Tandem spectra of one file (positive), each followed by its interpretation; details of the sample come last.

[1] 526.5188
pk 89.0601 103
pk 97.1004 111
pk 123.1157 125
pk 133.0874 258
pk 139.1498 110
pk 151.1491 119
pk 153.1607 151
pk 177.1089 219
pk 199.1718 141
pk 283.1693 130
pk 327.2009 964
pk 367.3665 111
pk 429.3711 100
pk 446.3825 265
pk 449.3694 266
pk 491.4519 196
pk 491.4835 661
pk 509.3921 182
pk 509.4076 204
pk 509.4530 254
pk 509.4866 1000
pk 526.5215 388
Losses from the precursor: H2O + NH3 to 491.4835. Small ions: 151.1491 C11H19+, 97.1004 C7H13+, 89.0601 C4H9O2+. Formula: undetermined. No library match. Retention time: 5.3 min.

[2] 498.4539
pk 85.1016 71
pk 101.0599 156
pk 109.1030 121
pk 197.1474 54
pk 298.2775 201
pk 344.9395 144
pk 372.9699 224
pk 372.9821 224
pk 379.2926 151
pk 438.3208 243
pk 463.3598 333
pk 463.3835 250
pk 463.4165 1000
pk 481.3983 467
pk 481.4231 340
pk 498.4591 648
Losses from the precursor: H2O + NH3 to 463.4165. Small ions: 85.1016 C6H13+. Formula: undetermined. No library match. Retention time: 5.3 min.

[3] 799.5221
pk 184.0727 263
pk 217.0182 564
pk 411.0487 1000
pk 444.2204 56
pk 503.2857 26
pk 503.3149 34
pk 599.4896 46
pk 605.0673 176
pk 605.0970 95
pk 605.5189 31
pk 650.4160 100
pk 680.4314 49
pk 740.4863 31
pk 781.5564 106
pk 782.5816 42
Best ion formula, uncertain: C45H77NaO8P+. This ion alone may not settle the call. Retention time: 5.3 min.

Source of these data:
Organism or sample type: Mus musculus
Method: positive ion mode
Genotype: db/db diabetic
Material: Plasma
Health: diabetic
Dataset: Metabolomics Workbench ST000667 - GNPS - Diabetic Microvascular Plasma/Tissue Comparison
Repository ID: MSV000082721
